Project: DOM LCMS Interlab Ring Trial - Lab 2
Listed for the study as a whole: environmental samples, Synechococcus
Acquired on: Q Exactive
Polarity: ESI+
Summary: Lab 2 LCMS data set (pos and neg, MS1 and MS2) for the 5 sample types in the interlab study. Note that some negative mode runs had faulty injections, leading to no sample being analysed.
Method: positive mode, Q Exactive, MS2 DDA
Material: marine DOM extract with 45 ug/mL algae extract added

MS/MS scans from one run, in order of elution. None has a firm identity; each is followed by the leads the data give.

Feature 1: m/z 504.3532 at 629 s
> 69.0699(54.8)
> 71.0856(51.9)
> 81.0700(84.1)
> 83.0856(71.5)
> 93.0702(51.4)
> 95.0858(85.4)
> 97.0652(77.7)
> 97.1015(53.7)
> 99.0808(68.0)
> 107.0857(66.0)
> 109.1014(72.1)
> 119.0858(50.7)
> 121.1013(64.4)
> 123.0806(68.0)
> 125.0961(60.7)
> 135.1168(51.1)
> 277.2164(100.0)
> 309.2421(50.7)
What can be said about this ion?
Best ion formula, uncertain: C26H50NO8+. This ion alone may not settle the call. Confidence 0.84.
Assigned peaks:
- 309.2421 = C19H33O3+
- 277.2164 = C18H29O2+
- 135.1168 = C10H15+
- 125.0961 = C8H13O+
- 121.1013 = C9H13+
- 119.0858 = C9H11+
- 109.1014 = C8H13+
- 107.0857 = C8H11+
- 99.0808 = C6H11O+
- 97.1015 = C7H13+
- 97.0652 = C6H9O+
- 95.0858 = C7H11+
- 93.0702 = C7H9+
- 83.0856 = C6H11+
- 81.0700 = C6H9+
- 71.0856 = C5H11+
- 69.0699 = C5H9+

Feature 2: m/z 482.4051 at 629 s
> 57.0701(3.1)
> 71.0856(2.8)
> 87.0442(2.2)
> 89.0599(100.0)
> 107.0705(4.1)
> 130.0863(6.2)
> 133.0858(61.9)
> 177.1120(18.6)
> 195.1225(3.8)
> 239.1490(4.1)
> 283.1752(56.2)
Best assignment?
C25H56NO7+; most likely C25H52O7 as [M+NH4]+. No structure assigned. Class: Organooxygen compounds. Confidence 0.88.
Possible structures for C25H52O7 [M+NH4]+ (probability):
- 0.27 CCCCCCCCCCCCCOCCOCCOCCOCCOCCOCCO
- 0.08 CCCCCCCCCCCC(C)OCCOCCOCCOCCOCCOCCO (in silico)
- 0.65 none of these
Assigned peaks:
- 283.1752 = C12H27O7+
- 239.1490 = C10H23O6+
- 107.0705 = C4H11O3+

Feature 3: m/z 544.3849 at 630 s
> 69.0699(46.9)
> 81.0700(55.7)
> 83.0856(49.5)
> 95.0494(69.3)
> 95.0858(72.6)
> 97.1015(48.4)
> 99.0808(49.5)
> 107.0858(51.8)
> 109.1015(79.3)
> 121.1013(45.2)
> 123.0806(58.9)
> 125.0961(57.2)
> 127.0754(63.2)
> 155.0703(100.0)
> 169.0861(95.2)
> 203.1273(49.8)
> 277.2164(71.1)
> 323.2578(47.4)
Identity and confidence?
Best ion formula, uncertain: C29H54NO8+. Confidence 0.70.
Assigned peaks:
- 323.2578 = C20H35O3+
- 277.2164 = C18H29O2+
- 203.1273 = C10H19O4+
- 169.0861 = C9H13O3+
- 155.0703 = C8H11O3+
- 127.0754 = C7H11O2+
- 125.0961 = C8H13O+
- 121.1013 = C9H13+
- 109.1015 = C8H13+
- 107.0858 = C8H11+
- 99.0808 = C6H11O+
- 97.1015 = C7H13+
- 95.0858 = C7H11+
- 95.0494 = C6H7O+
- 83.0856 = C6H11+
- 81.0700 = C6H9+
- 69.0699 = C5H9+

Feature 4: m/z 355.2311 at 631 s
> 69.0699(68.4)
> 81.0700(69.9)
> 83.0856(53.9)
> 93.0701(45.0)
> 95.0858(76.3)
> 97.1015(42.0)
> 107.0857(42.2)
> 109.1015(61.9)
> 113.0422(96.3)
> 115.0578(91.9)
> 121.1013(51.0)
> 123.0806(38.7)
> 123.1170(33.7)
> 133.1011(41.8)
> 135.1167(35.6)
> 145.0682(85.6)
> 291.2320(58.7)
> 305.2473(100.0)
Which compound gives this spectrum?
Tentative formulas, best first: C20H35O3S+ (score 0.52, explains 100%). Under C20H35O3S+: assigned ions: 305.2473 C20H33O2+, 291.2320 C19H31O2+, 145.0682 C7H13OS+, 135.1167 C10H15+, 133.1011 C10H13+, 123.1170 C9H15+, 121.1013 C9H13+, 115.0578 C6H11S+, 113.0422 C6H9S+, 109.1015 C8H13+, 107.0857 C8H11+, 97.1015 C7H13+, 95.0858 C7H11+, 93.0701 C7H9+, 83.0856 C6H11+, 81.0700 C6H9+, 69.0699 C5H9+. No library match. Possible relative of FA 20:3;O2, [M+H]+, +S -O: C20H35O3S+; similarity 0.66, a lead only.

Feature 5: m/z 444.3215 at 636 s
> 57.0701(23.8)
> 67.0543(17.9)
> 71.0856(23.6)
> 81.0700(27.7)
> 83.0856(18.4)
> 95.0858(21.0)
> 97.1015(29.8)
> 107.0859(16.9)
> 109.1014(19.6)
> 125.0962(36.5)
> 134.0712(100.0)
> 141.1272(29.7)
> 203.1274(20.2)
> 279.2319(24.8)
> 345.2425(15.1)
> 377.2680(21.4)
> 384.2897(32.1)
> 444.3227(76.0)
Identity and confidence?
Fragments with one fitting formula: 141.1272 C9H17O+, 134.0712 C7H8N3+, 125.0962 C8H13O+, 109.1014 C8H13+, 107.0859 C8H11+, 97.1015 C7H13+, 95.0858 C7H11+, 83.0856 C6H11+, 81.0700 C6H9+, 71.0856 C5H11+, 67.0543 C5H7+, 57.0701 C4H9+. Tentative formulas, best first: C26H42N3O3+ (score 0.11, explains 100%). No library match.

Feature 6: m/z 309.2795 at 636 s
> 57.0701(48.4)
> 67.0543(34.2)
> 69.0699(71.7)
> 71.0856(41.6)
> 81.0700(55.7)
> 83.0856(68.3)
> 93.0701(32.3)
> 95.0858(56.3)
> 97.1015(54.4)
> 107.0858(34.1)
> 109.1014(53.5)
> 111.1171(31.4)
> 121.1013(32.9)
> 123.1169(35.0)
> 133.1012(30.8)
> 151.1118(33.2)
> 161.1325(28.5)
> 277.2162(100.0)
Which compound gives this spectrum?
Ion formula C20H37O2+; adduct and structure open. Class: Fatty Acyls. Confidence 1.00.
Assigned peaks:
- 161.1325 = C12H17+
- 151.1118 = C10H15O+
- 133.1012 = C10H13+
- 123.1169 = C9H15+
- 121.1013 = C9H13+
- 111.1171 = C8H15+
- 109.1014 = C8H13+
- 107.0858 = C8H11+
- 97.1015 = C7H13+
- 95.0858 = C7H11+
- 93.0701 = C7H9+
- 83.0856 = C6H11+
- 81.0700 = C6H9+
- 71.0856 = C5H11+
- 69.0699 = C5H9+
- 67.0543 = C5H7+
- 57.0701 = C4H9+

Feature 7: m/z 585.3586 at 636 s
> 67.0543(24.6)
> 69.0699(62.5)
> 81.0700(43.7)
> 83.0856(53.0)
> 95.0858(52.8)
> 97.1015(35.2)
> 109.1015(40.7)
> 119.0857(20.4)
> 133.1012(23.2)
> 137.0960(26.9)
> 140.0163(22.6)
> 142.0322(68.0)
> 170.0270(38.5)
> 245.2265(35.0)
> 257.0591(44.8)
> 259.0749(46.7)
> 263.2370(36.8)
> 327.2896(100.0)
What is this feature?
Fragments with one fitting formula: 137.0960 C9H13O+, 133.1012 C10H13+, 119.0857 C9H11+, 109.1015 C8H13+, 97.1015 C7H13+, 95.0858 C7H11+, 83.0856 C6H11+, 81.0700 C6H9+, 69.0699 C5H9+, 67.0543 C5H7+. No confident formula. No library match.

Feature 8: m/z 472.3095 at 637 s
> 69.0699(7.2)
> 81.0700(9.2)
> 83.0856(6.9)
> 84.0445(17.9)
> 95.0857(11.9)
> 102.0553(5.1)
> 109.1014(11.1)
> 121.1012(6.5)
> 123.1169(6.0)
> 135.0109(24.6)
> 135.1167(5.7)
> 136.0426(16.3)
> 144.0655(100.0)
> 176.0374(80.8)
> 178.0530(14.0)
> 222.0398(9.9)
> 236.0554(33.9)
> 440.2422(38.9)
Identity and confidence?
C25H46NO5S+; most likely C25H45NO5S as [M+H]+. No structure assigned. Confidence 0.84.
Assigned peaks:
- 178.0530 = C6H12NO3S+
- 176.0374 = C6H10NO3S+
- 144.0655 = C6H10NO3+
- 136.0426 = C4H10NO2S+
- 135.1167 = C10H15+
- 135.0109 = C4H7O3S+
- 123.1169 = C9H15+
- 121.1012 = C9H13+
- 109.1014 = C8H13+
- 102.0553 = C4H8NO2+
- 95.0857 = C7H11+
- 84.0445 = C4H6NO+
- 83.0856 = C6H11+
- 81.0700 = C6H9+
- 69.0699 = C5H9+

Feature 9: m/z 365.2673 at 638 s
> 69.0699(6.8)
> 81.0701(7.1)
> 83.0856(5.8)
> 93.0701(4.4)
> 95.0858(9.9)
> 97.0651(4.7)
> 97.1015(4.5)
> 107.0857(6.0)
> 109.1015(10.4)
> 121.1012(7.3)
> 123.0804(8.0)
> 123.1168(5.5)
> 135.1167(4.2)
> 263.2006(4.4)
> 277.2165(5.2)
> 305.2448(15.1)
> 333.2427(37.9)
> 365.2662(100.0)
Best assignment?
Neutral losses: C2H4O2 to 305.2448. Fragments with one fitting formula: 135.1167 C10H15+, 123.1168 C9H15+, 121.1012 C9H13+, 109.1015 C8H13+, 107.0857 C8H11+, 97.1015 C7H13+, 97.0651 C6H9O+, 95.0858 C7H11+, 93.0701 C7H9+, 83.0856 C6H11+, 81.0701 C6H9+, 69.0699 C5H9+. No confident formula. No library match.

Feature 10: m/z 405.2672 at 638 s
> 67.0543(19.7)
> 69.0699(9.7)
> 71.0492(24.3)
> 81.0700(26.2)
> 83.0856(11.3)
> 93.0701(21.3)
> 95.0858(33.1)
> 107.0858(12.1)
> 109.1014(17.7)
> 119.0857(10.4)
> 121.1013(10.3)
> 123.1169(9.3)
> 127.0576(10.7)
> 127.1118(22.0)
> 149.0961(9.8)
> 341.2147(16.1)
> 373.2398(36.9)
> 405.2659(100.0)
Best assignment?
Best ion formula, uncertain: C21H41O5S+. This ion alone may not settle the call. Confidence 0.76.
Assigned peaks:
- 405.2659 = precursor
- 373.2398 = C20H37O4S+
- 341.2147 = C19H33O3S+
- 149.0961 = C10H13O+
- 127.1118 = C8H15O+
- 127.0576 = C7H11S+
- 123.1169 = C9H15+
- 121.1013 = C9H13+
- 119.0857 = C9H11+
- 109.1014 = C8H13+
- 107.0858 = C8H11+
- 95.0858 = C7H11+
- 93.0701 = C7H9+
- 83.0856 = C6H11+
- 81.0700 = C6H9+
- 71.0492 = C4H7O+
- 69.0699 = C5H9+
- 67.0543 = C5H7+

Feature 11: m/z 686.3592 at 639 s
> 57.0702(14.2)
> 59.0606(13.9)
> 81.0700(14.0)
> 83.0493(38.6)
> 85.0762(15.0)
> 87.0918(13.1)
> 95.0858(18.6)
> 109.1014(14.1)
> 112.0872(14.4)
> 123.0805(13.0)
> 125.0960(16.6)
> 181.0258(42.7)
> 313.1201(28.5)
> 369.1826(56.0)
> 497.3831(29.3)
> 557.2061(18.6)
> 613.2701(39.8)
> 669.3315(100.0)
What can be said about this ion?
Neutral losses: NH3 to 669.3315. Fragments with one fitting formula: 125.0960 C8H13O+, 112.0872 C5H10N3+, 109.1014 C8H13+, 95.0858 C7H11+, 87.0918 C4H11N2+, 85.0762 C4H9N2+, 83.0493 C5H7O+, 81.0700 C6H9+, 59.0606 C2H7N2+, 57.0702 C4H9+. Tentative formulas, best first: C35H52N5O7S+ (score 0.30, explains 100%). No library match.

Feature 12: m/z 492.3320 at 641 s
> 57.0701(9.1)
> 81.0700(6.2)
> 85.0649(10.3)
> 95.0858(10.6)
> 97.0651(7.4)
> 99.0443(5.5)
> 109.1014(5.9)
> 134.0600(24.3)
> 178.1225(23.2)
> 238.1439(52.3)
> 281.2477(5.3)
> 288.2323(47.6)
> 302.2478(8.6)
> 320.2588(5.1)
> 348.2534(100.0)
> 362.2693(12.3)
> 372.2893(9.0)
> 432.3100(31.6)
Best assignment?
Best ion formula, uncertain: C28H46NO6+. Confidence 0.84.
Assigned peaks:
- 432.3100 = C26H42NO4+
- 372.2893 = C24H38NO2+
- 362.2693 = C22H36NO3+
- 348.2534 = C21H34NO3+
- 320.2588 = C20H34NO2+
- 302.2478 = C20H32NO+
- 288.2323 = C19H30NO+
- 281.2477 = C18H33O2+
- 238.1439 = C13H20NO3+
- 178.1225 = C11H16NO+
- 134.0600 = C8H8NO+
- 109.1014 = C8H13+
- 99.0443 = C5H7O2+
- 97.0651 = C6H9O+
- 95.0858 = C7H11+
- 85.0649 = C5H9O+
- 81.0700 = C6H9+
- 57.0701 = C4H9+

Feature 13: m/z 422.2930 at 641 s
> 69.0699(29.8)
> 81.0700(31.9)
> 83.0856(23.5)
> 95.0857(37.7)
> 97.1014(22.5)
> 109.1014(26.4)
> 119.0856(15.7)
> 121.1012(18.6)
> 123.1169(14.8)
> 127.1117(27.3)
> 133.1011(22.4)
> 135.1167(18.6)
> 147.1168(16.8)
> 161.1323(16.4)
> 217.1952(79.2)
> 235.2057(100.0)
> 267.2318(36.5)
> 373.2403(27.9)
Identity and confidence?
C21H44NO5S+; most likely C21H40O5S as [M+NH4]+. No structure assigned. Confidence 0.84.
Assigned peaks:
- 373.2403 = C20H37O4S+
- 267.2318 = C17H31O2+
- 217.1952 = C16H25+
- 161.1323 = C12H17+
- 147.1168 = C11H15+
- 135.1167 = C10H15+
- 133.1011 = C10H13+
- 127.1117 = C8H15O+
- 123.1169 = C9H15+
- 121.1012 = C9H13+
- 119.0856 = C9H11+
- 109.1014 = C8H13+
- 97.1014 = C7H13+
- 95.0857 = C7H11+
- 83.0856 = C6H11+
- 81.0700 = C6H9+
- 69.0699 = C5H9+

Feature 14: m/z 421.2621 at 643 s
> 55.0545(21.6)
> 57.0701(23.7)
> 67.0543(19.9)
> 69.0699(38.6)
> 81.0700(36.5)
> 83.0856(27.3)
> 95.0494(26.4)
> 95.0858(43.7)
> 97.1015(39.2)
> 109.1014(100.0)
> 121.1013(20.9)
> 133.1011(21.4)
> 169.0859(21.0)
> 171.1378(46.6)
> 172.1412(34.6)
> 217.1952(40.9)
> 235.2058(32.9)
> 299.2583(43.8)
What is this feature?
Fragments with one fitting formula: 133.1011 C10H13+, 121.1013 C9H13+, 109.1014 C8H13+, 97.1015 C7H13+, 95.0858 C7H11+, 95.0494 C6H7O+, 83.0856 C6H11+, 81.0700 C6H9+, 69.0699 C5H9+, 67.0543 C5H7+, 57.0701 C4H9+, 55.0545 C4H7+. Tentative formulas, best first: C21H41O6S+ (score 0.26, explains 95%). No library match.

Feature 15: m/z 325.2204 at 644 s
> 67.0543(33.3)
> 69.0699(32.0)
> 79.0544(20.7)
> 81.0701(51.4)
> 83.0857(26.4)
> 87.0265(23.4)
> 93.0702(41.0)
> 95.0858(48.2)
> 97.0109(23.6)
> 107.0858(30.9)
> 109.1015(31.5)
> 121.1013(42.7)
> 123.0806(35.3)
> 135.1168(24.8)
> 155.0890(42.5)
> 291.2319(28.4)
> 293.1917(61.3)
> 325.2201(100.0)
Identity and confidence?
Neutral losses: H2S to 291.2319. Fragments with one fitting formula: 135.1168 C10H15+, 121.1013 C9H13+, 109.1015 C8H13+, 107.0858 C8H11+, 95.0858 C7H11+, 93.0702 C7H9+, 83.0857 C6H11+, 81.0701 C6H9+, 79.0544 C6H7+, 69.0699 C5H9+, 67.0543 C5H7+. No confident formula. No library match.

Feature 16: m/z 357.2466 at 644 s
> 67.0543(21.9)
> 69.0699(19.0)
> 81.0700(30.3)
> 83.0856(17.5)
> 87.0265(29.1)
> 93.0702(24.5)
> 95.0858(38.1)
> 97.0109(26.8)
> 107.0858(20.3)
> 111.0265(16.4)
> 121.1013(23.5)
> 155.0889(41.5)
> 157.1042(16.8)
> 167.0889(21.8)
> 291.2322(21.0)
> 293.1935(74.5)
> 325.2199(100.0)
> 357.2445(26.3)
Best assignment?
Best ion formula, uncertain: C20H37O3S+. Confidence 0.56.
Assigned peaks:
- 357.2445 = precursor
- 325.2199 = C19H33O2S+
- 293.1935 = C18H29OS+
- 291.2322 = C19H31O2+
- 167.0889 = C10H15S+
- 157.1042 = C9H17S+
- 155.0889 = C9H15S+
- 121.1013 = C9H13+
- 111.0265 = C6H7S+
- 107.0858 = C8H11+
- 97.0109 = C5H5S+
- 95.0858 = C7H11+
- 93.0702 = C7H9+
- 87.0265 = C4H7S+
- 83.0856 = C6H11+
- 81.0700 = C6H9+
- 69.0699 = C5H9+
- 67.0543 = C5H7+

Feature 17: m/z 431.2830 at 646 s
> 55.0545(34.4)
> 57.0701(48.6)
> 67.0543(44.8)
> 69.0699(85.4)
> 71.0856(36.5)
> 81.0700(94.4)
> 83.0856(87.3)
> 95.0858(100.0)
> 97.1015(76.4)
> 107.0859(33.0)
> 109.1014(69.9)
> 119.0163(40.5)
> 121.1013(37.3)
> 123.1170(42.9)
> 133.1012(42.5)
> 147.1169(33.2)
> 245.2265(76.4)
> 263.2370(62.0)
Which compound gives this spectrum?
Fragments with one fitting formula: 147.1169 C11H15+, 133.1012 C10H13+, 123.1170 C9H15+, 121.1013 C9H13+, 109.1014 C8H13+, 107.0859 C8H11+, 97.1015 C7H13+, 95.0858 C7H11+, 83.0856 C6H11+, 81.0700 C6H9+, 71.0856 C5H11+, 69.0699 C5H9+, 67.0543 C5H7+, 57.0701 C4H9+, 55.0545 C4H7+. Tentative formulas, best first: C23H43O5S+ (score 0.47, explains 100%). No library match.

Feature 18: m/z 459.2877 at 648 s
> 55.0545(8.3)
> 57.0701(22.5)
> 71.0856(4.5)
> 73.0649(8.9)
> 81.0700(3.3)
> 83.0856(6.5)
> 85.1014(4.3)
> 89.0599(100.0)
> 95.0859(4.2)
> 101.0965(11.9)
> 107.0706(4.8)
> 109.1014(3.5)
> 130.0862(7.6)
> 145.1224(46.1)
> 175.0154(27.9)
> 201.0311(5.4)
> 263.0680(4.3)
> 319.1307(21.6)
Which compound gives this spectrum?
Tentative formulas, best first: C24H44O6P+ (score 0.73, explains 93%). Top candidate: [M+H]+ of C24H43O6P. Under C24H44O6P+: fragment formulas: 319.1307 C14H24O6P+, 263.0680 C10H16O6P+, 201.0311 C8H10O4P+, 175.0154 C6H8O4P+, 145.1224 C8H17O2+, 107.0706 C4H11O3+, 101.0965 C6H13O+, 95.0859 C7H11+, 85.1014 C6H13+, 83.0856 C6H11+, 73.0649 C4H9O+, 71.0856 C5H11+, 57.0701 C4H9+, 55.0545 C4H7+. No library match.

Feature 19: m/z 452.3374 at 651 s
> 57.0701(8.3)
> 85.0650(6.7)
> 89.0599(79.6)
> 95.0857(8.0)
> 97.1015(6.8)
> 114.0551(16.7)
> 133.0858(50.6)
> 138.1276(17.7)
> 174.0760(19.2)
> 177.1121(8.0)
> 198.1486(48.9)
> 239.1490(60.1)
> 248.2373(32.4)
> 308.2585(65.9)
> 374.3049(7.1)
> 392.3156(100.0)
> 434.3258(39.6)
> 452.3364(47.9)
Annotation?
Best ion formula, uncertain: C26H46NO5+. Confidence 0.82.
Assigned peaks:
- 452.3364 = precursor
- 434.3258 = C26H44NO4+
- 392.3156 = C24H42NO3+
- 374.3049 = C24H40NO2+
- 308.2585 = C19H34NO2+
- 248.2373 = C17H30N+
- 198.1486 = C11H20NO2+
- 174.0760 = C7H12NO4+
- 138.1276 = C9H16N+
- 114.0551 = C5H8NO2+
- 97.1015 = C7H13+
- 95.0857 = C7H11+
- 85.0650 = C5H9O+
- 57.0701 = C4H9+

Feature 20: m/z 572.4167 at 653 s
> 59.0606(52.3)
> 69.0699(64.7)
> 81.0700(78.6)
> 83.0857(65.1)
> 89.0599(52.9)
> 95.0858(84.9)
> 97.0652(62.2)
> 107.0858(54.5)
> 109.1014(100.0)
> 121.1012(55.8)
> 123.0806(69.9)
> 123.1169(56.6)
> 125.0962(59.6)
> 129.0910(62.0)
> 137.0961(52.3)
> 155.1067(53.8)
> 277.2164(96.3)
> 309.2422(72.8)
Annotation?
Best ion formula, uncertain: C31H58NO8+. Confidence 0.57.
Assigned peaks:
- 309.2422 = C19H33O3+
- 277.2164 = C18H29O2+
- 155.1067 = C9H15O2+
- 137.0961 = C9H13O+
- 129.0910 = C7H13O2+
- 125.0962 = C8H13O+
- 123.1169 = C9H15+
- 121.1012 = C9H13+
- 109.1014 = C8H13+
- 107.0858 = C8H11+
- 97.0652 = C6H9O+
- 95.0858 = C7H11+
- 83.0857 = C6H11+
- 81.0700 = C6H9+
- 69.0699 = C5H9+

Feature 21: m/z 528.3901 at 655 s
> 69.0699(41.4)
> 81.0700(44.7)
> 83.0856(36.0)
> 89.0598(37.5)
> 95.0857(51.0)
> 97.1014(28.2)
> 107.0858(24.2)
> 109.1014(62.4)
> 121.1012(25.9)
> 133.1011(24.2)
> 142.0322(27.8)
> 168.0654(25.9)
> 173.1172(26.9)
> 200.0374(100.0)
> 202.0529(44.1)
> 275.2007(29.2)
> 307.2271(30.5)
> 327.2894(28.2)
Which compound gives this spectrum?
Ion formula C29H54NO7+; adduct and structure open. A better scan would help confirm this. Confidence 0.98.
Assigned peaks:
- 327.2894 = C20H39O3+
- 307.2271 = C19H31O3+
- 275.2007 = C18H27O2+
- 173.1172 = C9H17O3+
- 168.0654 = C8H10NO3+
- 133.1011 = C10H13+
- 121.1012 = C9H13+
- 109.1014 = C8H13+
- 107.0858 = C8H11+
- 97.1014 = C7H13+
- 95.0857 = C7H11+
- 83.0856 = C6H11+
- 81.0700 = C6H9+
- 69.0699 = C5H9+

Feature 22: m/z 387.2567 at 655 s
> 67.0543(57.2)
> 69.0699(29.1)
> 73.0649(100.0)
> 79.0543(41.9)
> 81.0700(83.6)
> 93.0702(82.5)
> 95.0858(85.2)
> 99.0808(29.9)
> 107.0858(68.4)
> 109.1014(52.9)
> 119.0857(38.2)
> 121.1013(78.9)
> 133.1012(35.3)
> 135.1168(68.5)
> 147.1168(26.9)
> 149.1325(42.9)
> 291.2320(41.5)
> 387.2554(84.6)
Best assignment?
Tentative formulas, best first: C21H39O4S+ (score 0.51, explains 100%). Top candidate: [M+H]+ of C21H38O4S. Under C21H39O4S+: main product ions: 291.2320 C19H31O2+, 149.1325 C11H17+, 147.1168 C11H15+, 135.1168 C10H15+, 133.1012 C10H13+, 121.1013 C9H13+, 119.0857 C9H11+, 109.1014 C8H13+, 107.0858 C8H11+, 99.0808 C6H11O+, 95.0858 C7H11+, 93.0702 C7H9+, 81.0700 C6H9+, 79.0543 C6H7+, 73.0649 C4H9O+, 69.0699 C5H9+, 67.0543 C5H7+. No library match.

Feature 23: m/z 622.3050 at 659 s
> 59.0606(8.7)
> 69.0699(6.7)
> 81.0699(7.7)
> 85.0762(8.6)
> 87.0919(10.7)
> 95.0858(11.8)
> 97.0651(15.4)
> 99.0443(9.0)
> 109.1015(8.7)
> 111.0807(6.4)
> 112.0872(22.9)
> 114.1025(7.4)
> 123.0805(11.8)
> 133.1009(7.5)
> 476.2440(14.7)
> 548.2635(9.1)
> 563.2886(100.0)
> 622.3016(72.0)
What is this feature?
Fragments with one fitting formula: 133.1009 C10H13+, 114.1025 C5H12N3+, 112.0872 C5H10N3+, 111.0807 C7H11O+, 109.1015 C8H13+, 99.0443 C5H7O2+, 97.0651 C6H9O+, 95.0858 C7H11+, 87.0919 C4H11N2+, 85.0762 C4H9N2+, 81.0699 C6H9+, 69.0699 C5H9+, 59.0606 C2H7N2+. No confident formula. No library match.

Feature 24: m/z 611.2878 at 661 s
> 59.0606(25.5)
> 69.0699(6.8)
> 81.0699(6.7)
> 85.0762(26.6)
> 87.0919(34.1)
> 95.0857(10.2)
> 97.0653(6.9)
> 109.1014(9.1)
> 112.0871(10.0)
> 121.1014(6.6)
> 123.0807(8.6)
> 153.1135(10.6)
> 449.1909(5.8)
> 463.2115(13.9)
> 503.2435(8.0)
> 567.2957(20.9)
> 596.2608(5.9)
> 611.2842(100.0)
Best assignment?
Best ion formula, uncertain: C35H39N4O6+. The call may need more than this one scan. Confidence 0.52.
Assigned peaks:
- 611.2842 = precursor
- 596.2608 = C34H36N4O6+•
- 567.2957 = C34H39N4O4+
- 153.1135 = C7H13N4+
- 121.1014 = C9H13+
- 112.0871 = C5H10N3+
- 109.1014 = C8H13+
- 97.0653 = C6H9O+
- 95.0857 = C7H11+
- 87.0919 = C4H11N2+
- 85.0762 = C4H9N2+
- 81.0699 = C6H9+
- 69.0699 = C5H9+
- 59.0606 = C2H7N2+

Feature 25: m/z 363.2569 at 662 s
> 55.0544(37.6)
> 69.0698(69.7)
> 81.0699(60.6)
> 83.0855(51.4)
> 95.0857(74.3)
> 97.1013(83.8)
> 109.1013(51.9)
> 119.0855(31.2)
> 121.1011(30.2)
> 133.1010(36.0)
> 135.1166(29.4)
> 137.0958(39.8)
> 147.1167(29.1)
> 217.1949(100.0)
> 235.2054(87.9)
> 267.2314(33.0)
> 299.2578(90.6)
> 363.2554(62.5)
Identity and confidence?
Fragments with one fitting formula: 147.1167 C11H15+, 135.1166 C10H15+, 133.1010 C10H13+, 121.1011 C9H13+, 119.0855 C9H11+, 109.1013 C8H13+, 97.1013 C7H13+, 95.0857 C7H11+, 83.0855 C6H11+, 81.0699 C6H9+, 69.0698 C5H9+, 55.0544 C4H7+. Tentative formulas, best first: C19H39O4S+ (score 0.48, explains 100%). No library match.
